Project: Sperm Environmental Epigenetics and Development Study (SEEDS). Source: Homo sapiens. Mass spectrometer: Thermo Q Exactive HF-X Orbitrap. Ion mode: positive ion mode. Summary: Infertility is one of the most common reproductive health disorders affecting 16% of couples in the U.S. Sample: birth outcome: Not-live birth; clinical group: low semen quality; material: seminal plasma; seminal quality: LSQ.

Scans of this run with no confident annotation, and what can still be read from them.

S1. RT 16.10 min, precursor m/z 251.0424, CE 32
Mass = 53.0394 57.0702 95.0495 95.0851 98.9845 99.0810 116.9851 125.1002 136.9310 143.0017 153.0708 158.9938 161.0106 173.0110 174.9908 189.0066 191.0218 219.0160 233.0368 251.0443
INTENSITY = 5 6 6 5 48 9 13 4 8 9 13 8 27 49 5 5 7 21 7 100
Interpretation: Reads as metal adduct ion. (p = 0.53) The spectrum may be mixed.

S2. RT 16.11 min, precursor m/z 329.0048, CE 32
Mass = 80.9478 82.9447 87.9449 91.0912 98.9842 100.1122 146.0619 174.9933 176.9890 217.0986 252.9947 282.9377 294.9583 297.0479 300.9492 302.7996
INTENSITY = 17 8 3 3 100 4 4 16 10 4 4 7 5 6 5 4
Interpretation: Reads as inorganic or metal-containing ion. (p = 0.80) The spectrum may be mixed.

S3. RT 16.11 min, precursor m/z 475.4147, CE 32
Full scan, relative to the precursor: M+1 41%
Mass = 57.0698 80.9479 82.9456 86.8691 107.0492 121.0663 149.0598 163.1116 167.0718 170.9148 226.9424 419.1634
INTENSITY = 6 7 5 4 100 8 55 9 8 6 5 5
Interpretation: Likely octadecyl 3-(3-tert-butyl-4-hydroxyphenyl)propanoate, CCCCCCCCCCCCCCCCCCOC(=O)CCc1ccc(O)c(C(C)(C)C)c1 or a close isomer (C31H54O3, [M+H]+). (p = 0.70).
Candidates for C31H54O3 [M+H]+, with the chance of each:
  octadecyl 3-(3-tert-butyl-4-hydroxyphenyl)propanoate, CCCCCCCCCCCCCCCCCCOC(=O)CCc1ccc(O)c(C(C)(C)C)c1: 0.70
  tetradecyl 3-(3,5-ditert-butyl-4-hydroxyphenyl)propanoate, CCCCCCCCCCCCCCOC(=O)CCc1cc(C(C)(C)C)c(O)c(C(C)(C)C)c1: 0.04
  none of these: 0.26

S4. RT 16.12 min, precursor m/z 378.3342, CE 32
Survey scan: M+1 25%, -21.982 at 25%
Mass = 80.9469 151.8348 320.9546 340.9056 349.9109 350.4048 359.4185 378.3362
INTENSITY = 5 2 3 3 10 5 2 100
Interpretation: Ion formula probably C22H45NNaO2+. This ion alone may not settle the call.

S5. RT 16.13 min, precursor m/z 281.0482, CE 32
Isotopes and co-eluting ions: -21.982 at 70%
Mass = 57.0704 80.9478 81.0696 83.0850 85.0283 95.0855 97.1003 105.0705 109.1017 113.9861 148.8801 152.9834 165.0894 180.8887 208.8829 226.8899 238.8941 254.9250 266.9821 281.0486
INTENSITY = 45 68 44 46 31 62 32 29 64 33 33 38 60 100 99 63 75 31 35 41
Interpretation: Reads as inorganic or metal-containing ion. This scan alone may not settle the call. (p = 0.78)

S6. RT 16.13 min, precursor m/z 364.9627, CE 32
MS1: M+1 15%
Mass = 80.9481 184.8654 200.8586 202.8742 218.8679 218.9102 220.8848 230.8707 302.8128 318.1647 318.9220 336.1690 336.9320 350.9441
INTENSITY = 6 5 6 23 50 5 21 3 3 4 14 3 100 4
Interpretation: Reads as inorganic or metal-containing ion. (p = 0.80)

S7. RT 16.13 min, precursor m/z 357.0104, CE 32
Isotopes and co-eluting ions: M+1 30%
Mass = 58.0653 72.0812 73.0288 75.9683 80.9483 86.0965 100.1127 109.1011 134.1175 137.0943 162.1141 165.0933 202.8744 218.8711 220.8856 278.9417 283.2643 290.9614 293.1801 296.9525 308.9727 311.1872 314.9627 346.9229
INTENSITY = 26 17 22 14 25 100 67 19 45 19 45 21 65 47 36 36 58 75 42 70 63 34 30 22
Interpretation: Reads as inorganic or metal-containing ion. (p = 0.80)

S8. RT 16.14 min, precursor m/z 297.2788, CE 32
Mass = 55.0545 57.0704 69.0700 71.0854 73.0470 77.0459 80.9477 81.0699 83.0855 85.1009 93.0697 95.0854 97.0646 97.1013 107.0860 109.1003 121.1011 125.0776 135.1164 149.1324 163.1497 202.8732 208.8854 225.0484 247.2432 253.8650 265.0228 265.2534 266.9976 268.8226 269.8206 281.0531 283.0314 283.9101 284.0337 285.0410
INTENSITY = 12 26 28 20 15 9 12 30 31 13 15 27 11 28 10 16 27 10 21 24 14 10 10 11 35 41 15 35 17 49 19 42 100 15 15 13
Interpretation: Precursor loses CH4O to 265.2534. Assigned ions: 265.2534 C18H33O+, 247.2432 C18H31+, 97.1013 C7H13+, 83.0855 C6H11+, 81.0699 C6H9+, 69.0700 C5H9+. Ion formula probably C19H37O2+. (p = 0.78) The spectrum may be mixed.

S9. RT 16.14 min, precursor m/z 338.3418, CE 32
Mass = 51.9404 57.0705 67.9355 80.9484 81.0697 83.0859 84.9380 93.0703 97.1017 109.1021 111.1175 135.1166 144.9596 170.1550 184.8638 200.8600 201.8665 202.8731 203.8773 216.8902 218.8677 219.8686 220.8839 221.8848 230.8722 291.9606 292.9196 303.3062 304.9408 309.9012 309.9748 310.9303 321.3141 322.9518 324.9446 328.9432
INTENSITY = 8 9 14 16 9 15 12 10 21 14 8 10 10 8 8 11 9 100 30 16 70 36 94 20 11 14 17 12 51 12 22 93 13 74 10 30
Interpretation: Assigned ions: 97.1017 C7H13+, 83.0859 C6H11+. Ion formula probably C22H44NO+. Much of the strong signal is not assigned to this ion. The spectrum may be mixed.

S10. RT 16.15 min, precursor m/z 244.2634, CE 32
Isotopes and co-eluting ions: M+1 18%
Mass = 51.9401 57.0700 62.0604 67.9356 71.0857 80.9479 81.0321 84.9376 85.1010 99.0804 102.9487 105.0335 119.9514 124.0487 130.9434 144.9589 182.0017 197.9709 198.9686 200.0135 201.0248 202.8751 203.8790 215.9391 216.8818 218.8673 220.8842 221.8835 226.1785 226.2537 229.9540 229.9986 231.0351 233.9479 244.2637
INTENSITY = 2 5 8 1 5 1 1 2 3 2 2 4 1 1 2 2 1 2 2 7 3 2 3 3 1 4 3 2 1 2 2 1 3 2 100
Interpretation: Precursor loses H2O to 226.2537. Peaks explained: 71.0857 C5H11+, 62.0604 C2H8NO+, 57.0700 C4H9+. C15H34NO+; most likely C15H33NO as [M+H]+. No structure assigned.

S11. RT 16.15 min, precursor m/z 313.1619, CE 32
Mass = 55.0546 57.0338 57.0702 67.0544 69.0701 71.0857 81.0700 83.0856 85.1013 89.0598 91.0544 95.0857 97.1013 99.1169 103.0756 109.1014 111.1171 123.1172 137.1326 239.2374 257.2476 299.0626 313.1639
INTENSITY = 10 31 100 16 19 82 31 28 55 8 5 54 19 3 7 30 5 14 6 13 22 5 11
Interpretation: Reads as siloxane background ion. This scan alone may not settle the call. (p = 0.93) The spectrum may be mixed.

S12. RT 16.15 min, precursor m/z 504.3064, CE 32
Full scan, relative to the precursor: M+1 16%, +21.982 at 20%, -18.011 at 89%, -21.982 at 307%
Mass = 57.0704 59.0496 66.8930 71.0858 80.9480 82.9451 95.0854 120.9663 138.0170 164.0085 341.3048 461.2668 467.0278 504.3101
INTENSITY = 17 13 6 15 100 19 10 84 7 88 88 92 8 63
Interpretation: By mass alone: 71.0858 C5H11+, 59.0496 C3H7O+, 57.0704 C4H9+. Formula: undetermined. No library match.

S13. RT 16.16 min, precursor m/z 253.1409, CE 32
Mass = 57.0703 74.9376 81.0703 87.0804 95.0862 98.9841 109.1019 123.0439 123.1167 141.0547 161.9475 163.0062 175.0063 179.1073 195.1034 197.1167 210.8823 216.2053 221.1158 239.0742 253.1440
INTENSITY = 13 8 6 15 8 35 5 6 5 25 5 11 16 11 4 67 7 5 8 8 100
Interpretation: By mass alone: 95.0862 C7H11+, 87.0804 C5H11O+, 57.0703 C4H9+. Formula: undetermined. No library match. The spectrum may be mixed.

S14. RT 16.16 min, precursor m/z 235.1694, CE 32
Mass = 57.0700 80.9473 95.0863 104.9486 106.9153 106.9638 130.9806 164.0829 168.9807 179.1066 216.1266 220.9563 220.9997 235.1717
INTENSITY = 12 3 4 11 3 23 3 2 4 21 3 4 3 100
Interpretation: Precursor loses C4H8 to 179.1066. By mass alone: 57.0700 C4H9+. Formula: undetermined. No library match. The spectrum may be mixed.

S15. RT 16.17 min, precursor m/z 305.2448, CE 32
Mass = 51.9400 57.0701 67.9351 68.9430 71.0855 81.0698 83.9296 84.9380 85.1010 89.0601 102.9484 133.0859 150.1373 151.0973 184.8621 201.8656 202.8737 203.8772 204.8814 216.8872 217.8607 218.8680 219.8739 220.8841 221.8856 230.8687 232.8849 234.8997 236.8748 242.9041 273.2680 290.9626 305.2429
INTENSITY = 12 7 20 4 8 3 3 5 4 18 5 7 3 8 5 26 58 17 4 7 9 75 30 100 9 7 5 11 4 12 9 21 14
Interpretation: Ion formula probably C18H34NaO2+. This ion alone may not settle the call.
